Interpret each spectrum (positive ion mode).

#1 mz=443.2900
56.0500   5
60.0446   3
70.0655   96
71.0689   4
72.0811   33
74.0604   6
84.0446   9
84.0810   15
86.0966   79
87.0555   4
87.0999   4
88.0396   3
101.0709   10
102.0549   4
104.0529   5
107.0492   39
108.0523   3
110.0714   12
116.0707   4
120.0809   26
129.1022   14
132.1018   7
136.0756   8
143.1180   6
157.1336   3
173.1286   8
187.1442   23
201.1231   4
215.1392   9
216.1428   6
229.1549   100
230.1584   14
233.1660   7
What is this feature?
Small ions: 120.0809 C8H10N+, 101.0709 C4H9N2O+, 86.0966 C5H12N+, 84.0810 C5H10N+, 84.0446 C4H6NO+, 74.0604 C3H8NO+, 72.0811 C4H10N+, 70.0655 C4H8N+, 56.0500 C3H6N+. Candidate ion formulas, none certain: C26H39N2O4+ (89% of fragment height). tR 2.4 min.

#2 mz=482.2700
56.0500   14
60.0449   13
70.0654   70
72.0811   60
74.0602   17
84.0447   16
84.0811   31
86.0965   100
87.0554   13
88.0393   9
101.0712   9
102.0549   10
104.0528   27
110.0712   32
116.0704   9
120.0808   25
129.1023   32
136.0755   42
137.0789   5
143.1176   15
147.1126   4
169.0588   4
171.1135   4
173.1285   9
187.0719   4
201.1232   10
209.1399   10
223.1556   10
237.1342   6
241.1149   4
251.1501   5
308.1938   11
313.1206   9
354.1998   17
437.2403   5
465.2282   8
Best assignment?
Small ions: 120.0808 C8H10N+, 116.0704 C5H10NO2+, 110.0712 C5H8N3+, 102.0549 C4H8NO2+, 101.0712 C4H9N2O+, 88.0393 C3H6NO2+, 87.0554 C3H7N2O+, 86.0965 C5H12N+, 84.0811 C5H10N+, 84.0447 C4H6NO+, 74.0602 C3H8NO+, 72.0811 C4H10N+, 70.0654 C4H8N+, 60.0449 C2H6NO+, 56.0500 C3H6N+. Candidate ion formulas, none certain: C20H40N3O10+ (95% of fragment height). tR 2.0 min.

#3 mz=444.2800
55.0548   5 "C4H7+"
70.0654   38 "C4H8N+"
72.0811   100 "C4H10N+"
84.0444   6 "C4H6NO+"
84.0809   10 "C5H10N+"
86.0965   78 "C5H12N+"
87.0554   4 "C3H7N2O+"
89.0710   14 "C3H9N2O+"
104.0529   4
110.0714   9 "C5H8N3+"
120.0808   7 "C8H10N+"
127.0867   5 "C6H11N2O+"
129.1022   10 "C6H13N2O+"
132.1020   8 "C6H14NO2+"
136.0758   16 "C8H10NO+"
141.1021   5 "C7H13N2O+"
155.0814   4 "C7H11N2O2+"
169.0972   11 "C8H13N2O2+"
183.0762   12 "C8H11N2O3+"
183.1491   9 "C10H19N2O+"
186.1237   24 "C8H16N3O2+"
197.0920   11 "C9H13N2O3+"
200.1029   31 "C8H14N3O3+"
201.1236   4 "C9H17N2O3+"
211.1443   8 "C11H19N2O2+"
214.1186   56 "C9H16N3O3+"
215.1231   5
215.1398   8 "C10H19N2O3+"
229.1546   8 "C11H21N2O3+"
231.1703   15 "C11H23N2O3+"
243.1345   4 "C11H19N2O4+"
245.1857   9 "C12H25N2O3+ (loss of C8H13N3O3)"
250.1187   4
268.1653   7 "C13H22N3O3+ (loss of C7H16N2O3)"
313.1864   15 "C14H25N4O4+ (loss of C6H13NO2)"
359.0272   4
Annotation?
Likely formula C20H37N5O6 ([M+H]+, ion C20H38N5O6+). Estimated probability 0.75. tR 2.2 min.

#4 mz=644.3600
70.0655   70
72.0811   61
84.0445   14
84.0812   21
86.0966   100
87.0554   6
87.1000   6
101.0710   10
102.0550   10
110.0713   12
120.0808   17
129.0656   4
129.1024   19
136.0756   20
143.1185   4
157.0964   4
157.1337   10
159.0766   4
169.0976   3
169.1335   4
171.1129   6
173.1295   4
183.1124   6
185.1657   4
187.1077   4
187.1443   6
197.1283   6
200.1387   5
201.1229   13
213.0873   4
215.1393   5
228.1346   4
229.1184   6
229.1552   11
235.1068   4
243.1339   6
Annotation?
Small ions: 120.0808 C8H10N+, 102.0550 C4H8NO2+, 101.0710 C4H9N2O+, 87.0554 C3H7N2O+, 86.0966 C5H12N+, 84.0812 C5H10N+, 84.0445 C4H6NO+, 72.0811 C4H10N+, 70.0655 C4H8N+. tR 2.5 min.

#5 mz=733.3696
56.0500   6 "C3H6N+"
60.0451   10 "C2H6NO+"
70.0655   96 "C4H8N+"
71.0688   6
72.0811   41 "C4H10N+"
74.0602   8 "C3H8NO+"
84.0810   46 "C5H10N+"
86.0965   100 "C5H12N+"
102.0551   5 "C4H8NO2+"
110.0717   8 "C5H8N3+"
120.0808   8 "C8H10N+"
127.0861   5 "C6H11N2O+"
129.1022   32 "C6H13N2O+"
141.0658   6 "C6H9N2O2+"
145.0612   5 "C5H9N2O3+"
157.1334   8 "C8H17N2O+"
159.0767   16 "C6H11N2O3+"
169.1342   5 "C9H17N2O+"
173.1281   6 "C8H17N2O2+"
182.0823   5 "C9H12NO3+"
187.0715   9 "C7H11N2O4+"
201.1244   7 "C9H17N2O3+"
213.1235   9 "C10H17N2O3+"
214.0823   59 "C8H12N3O4+"
229.1185   8
232.0930   22
244.0910   5
255.1066   7 "C9H19O8+"
257.1247   9
279.1331   35
285.1192   29
300.1556   9
303.1287   22
388.2226   7
416.2156   7
636.2769   6
Identity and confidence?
Likely formula C30H52N8O13 ([M+H]+, ion C30H53N8O13+). This scan alone may not settle the call. Estimated probability 0.72. tR 2.3 min.

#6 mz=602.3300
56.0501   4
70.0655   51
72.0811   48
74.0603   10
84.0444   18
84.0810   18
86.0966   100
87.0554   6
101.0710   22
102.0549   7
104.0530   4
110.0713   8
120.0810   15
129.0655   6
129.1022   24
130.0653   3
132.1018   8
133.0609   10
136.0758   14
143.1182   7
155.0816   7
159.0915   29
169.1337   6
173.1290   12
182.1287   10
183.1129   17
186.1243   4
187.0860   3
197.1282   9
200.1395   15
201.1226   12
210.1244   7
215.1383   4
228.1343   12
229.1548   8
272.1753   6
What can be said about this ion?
Small ions: 159.0915 C10H11N2+, 143.1182 C7H15N2O+, 129.0655 C5H9N2O2+, 120.0810 C8H10N+, 102.0549 C4H8NO2+, 101.0710 C4H9N2O+, 87.0554 C3H7N2O+, 86.0966 C5H12N+, 84.0810 C5H10N+, 84.0444 C4H6NO+, 74.0603 C3H8NO+, 72.0811 C4H10N+, 70.0655 C4H8N+. tR 2.6 min.

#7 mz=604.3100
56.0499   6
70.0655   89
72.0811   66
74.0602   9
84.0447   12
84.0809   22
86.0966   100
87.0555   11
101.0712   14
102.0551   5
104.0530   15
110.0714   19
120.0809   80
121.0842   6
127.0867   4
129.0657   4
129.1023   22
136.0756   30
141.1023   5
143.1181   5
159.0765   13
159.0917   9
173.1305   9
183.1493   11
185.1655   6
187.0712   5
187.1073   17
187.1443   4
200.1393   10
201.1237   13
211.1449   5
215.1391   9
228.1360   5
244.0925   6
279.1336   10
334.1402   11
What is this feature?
Small ions: 159.0917 C10H11N2+, 159.0765 C6H11N2O3+, 120.0809 C8H10N+, 102.0551 C4H8NO2+, 101.0712 C4H9N2O+, 87.0555 C3H7N2O+, 86.0966 C5H12N+, 84.0809 C5H10N+, 84.0447 C4H6NO+, 74.0602 C3H8NO+, 72.0811 C4H10N+, 70.0655 C4H8N+, 56.0499 C3H6N+. tR 2.4 min.

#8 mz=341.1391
81.0702   36 "C6H9+"
83.0857   27 "C6H11+"
91.0543   19 "C7H7+"
93.0703   35 "C7H9+"
95.0858   25 "C7H11+"
97.0650   17 "C6H9O+"
105.0702   23 "C8H9+"
107.0858   25 "C8H11+"
109.0650   18 "C7H9O+"
109.1013   22 "C8H13+"
113.0600   16 "C6H9O2+"
119.0855   24 "C9H11+"
121.1013   23 "C9H13+"
126.0912   27
131.0858   16 "C10H11+"
133.1013   17 "C10H13+"
137.0600   72 "C8H9O2+"
145.1011   15 "C11H13+ (loss of C9H8O5)"
149.0963   16 "C10H13O+ (loss of C10H8O4)"
159.1172   24 "C12H15+ (loss of C8H6O5)"
171.1170   16 "C13H15+ (loss of C7H6O5)"
173.1327   17 "C13H17+ (loss of C7H4O5)"
187.0759   21 "C12H11O2+ (loss of C8H10O3)"
253.1964   27
259.1690   15
269.1529   16 "C18H21O2+ (loss of C2O3)"
270.0888   19 "C16H14O4+•"
271.0947   16
271.2056   40
287.1650   27
289.2157   17
291.1032   25 "C19H15O3+ (loss of CH6O2)"
304.2284   15
322.2376   100
323.2388   35
341.1399   19 "precursor"
Identity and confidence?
Ion formula probably C20H21O5+. This scan alone may not settle the call. Estimated probability 0.88. tR 3.4 min.

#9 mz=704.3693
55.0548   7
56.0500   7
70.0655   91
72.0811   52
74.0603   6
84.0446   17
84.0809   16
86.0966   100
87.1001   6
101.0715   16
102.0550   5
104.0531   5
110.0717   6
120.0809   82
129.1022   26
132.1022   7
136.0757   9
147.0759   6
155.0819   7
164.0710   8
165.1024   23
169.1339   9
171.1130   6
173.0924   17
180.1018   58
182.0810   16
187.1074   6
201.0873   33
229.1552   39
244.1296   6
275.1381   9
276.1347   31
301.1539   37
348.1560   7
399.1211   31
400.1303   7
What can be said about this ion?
Small ions: 169.1339 C9H17N2O+, 147.0759 C5H11N2O3+, 132.1022 C6H14NO2+, 120.0809 C8H10N+, 102.0550 C4H8NO2+, 101.0715 C4H9N2O+, 86.0966 C5H12N+, 84.0809 C5H10N+, 84.0446 C4H6NO+, 74.0603 C3H8NO+, 72.0811 C4H10N+, 70.0655 C4H8N+, 56.0500 C3H6N+, 55.0548 C4H7+. tR 2.6 min.

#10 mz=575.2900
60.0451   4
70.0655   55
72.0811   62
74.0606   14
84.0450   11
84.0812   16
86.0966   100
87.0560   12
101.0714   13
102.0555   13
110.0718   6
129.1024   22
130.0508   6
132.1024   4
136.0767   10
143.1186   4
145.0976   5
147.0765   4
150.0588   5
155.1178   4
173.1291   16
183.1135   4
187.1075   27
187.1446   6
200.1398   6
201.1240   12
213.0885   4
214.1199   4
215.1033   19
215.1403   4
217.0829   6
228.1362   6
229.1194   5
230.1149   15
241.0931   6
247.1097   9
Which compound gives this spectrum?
Small ions: 136.0767 C8H10NO+, 130.0508 C5H8NO3+, 102.0555 C4H8NO2+, 101.0714 C4H9N2O+, 87.0560 C3H7N2O+, 86.0966 C5H12N+, 84.0812 C5H10N+, 84.0450 C4H6NO+, 74.0606 C3H8NO+, 72.0811 C4H10N+, 70.0655 C4H8N+. tR 2.0 min.

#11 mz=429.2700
55.0547   5 "C4H7+"
56.0500   6 "C3H6N+"
70.0655   96 "C4H8N+"
72.0811   84 "C4H10N+"
74.0603   9 "C3H8NO+"
84.0446   12 "C4H6NO+"
84.0809   25 "C5H10N+"
86.0965   100 "C5H12N+"
87.0554   6 "C3H7N2O+"
101.0710   8 "C4H9N2O+"
102.0548   7 "C4H8NO2+"
110.0711   12 "C5H8N3+"
112.1122   6 "C7H14N+"
115.0866   6 "C5H11N2O+"
120.0809   9 "C8H10N+"
127.0869   9 "C6H11N2O+"
129.1023   26 "C6H13N2O+"
129.1387   12 "C7H17N2+"
130.0863   6 "C6H12NO2+"
143.1178   10 "C7H15N2O+"
146.1652   84 "C7H20N3+"
147.0764   7 "C5H11N2O3+"
155.0819   8 "C7H11N2O2+"
157.1339   8 "C8H17N2O+"
171.1127   10 "C8H15N2O2+"
183.1489   24 "C10H19N2O+"
185.1285   6 "C9H17N2O2+"
200.1030   8 "C8H14N3O3+"
201.1237   7 "C9H17N2O3+"
203.1027   11 "C8H15N2O4+"
211.1439   23 "C11H19N2O2+"
215.1391   29 "C10H19N2O3+"
229.1552   11 "C11H21N2O3+"
242.1493   6 "C11H20N3O3+ (loss of C9H17NO3)"
285.0758   5
285.1846   6
Annotation?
Likely formula C20H36N4O6 ([M+H]+, ion C20H37N4O6+). Estimated probability 0.82. tR 1.8 min.

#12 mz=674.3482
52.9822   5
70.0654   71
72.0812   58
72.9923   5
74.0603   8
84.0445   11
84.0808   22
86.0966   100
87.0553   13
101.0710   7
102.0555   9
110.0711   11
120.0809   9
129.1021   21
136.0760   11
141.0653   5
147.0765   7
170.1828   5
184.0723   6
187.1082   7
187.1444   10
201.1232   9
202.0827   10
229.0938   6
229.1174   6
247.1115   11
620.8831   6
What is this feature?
Small ions: 147.0765 C5H11N2O3+, 141.0653 C6H9N2O2+, 136.0760 C8H10NO+, 120.0809 C8H10N+, 110.0711 C5H8N3+, 102.0555 C4H8NO2+, 101.0710 C4H9N2O+, 87.0553 C3H7N2O+, 86.0966 C5H12N+, 84.0808 C5H10N+, 84.0445 C4H6NO+, 74.0603 C3H8NO+, 72.0812 C4H10N+, 70.0654 C4H8N+. tR 2.1 min.

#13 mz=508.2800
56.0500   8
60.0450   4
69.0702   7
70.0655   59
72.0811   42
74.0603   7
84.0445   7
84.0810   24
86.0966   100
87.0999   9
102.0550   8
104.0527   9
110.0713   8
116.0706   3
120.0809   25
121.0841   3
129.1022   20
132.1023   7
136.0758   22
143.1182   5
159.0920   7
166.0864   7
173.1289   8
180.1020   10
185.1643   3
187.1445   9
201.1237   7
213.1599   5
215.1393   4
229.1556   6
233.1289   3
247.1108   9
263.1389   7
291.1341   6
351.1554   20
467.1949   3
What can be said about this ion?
Small ions: 159.0920 C10H11N2+, 143.1182 C7H15N2O+, 132.1023 C6H14NO2+, 120.0809 C8H10N+, 102.0550 C4H8NO2+, 86.0966 C5H12N+, 84.0810 C5H10N+, 84.0445 C4H6NO+, 74.0603 C3H8NO+, 72.0811 C4H10N+, 70.0655 C4H8N+, 69.0702 C5H9+, 56.0500 C3H6N+. Candidate ion formulas, none certain: C29H38N3O5+ (87% of fragment height). tR 2.6 min.

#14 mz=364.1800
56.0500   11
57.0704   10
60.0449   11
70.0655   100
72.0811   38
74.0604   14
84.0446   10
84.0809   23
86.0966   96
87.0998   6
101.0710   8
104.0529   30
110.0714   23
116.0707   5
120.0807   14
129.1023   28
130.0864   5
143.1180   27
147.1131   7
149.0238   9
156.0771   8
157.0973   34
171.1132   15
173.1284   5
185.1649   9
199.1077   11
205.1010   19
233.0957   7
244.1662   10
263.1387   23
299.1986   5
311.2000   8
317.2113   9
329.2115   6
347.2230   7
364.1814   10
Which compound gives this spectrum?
Small ions: 120.0807 C8H10N+, 116.0707 C5H10NO2+, 101.0710 C4H9N2O+, 86.0966 C5H12N+, 84.0809 C5H10N+, 84.0446 C4H6NO+, 74.0604 C3H8NO+, 72.0811 C4H10N+, 70.0655 C4H8N+, 60.0449 C2H6NO+, 57.0704 C4H9+, 56.0500 C3H6N+. Candidate ion formulas, none certain: C17H26N5O2S+ (97% of fragment height). tR 2.0 min.

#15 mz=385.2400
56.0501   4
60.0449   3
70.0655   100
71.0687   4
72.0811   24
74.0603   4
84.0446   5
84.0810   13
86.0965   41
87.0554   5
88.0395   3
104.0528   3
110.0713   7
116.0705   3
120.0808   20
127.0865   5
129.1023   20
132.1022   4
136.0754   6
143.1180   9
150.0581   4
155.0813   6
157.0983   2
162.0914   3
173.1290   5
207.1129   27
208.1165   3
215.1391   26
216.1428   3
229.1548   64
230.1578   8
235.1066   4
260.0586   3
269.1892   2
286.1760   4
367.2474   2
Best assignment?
Small ions: 120.0808 C8H10N+, 87.0554 C3H7N2O+, 86.0965 C5H12N+, 84.0810 C5H10N+, 84.0446 C4H6NO+, 72.0811 C4H10N+, 70.0655 C4H8N+. tR 2.1 min.

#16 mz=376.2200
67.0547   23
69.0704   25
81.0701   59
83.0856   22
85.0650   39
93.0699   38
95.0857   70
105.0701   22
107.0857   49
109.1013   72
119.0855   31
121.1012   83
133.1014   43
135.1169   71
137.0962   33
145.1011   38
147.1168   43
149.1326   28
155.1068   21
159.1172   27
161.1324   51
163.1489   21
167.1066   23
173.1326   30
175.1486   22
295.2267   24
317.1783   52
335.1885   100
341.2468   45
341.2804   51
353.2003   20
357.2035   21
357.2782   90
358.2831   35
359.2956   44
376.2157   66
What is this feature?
Ion formula probably C22H31O5+. The selected precursor is its M+1 isotope peak. Estimated probability 0.90. tR 4.2 min.

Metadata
Organism: Rattus norvegicus
Instrument: Q Exactive
Preparation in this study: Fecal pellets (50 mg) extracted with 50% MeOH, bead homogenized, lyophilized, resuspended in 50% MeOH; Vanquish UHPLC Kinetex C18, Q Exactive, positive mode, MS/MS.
This injection: material: feces
Title: ONR RatStudy
Keywords: Sleep Deprivation
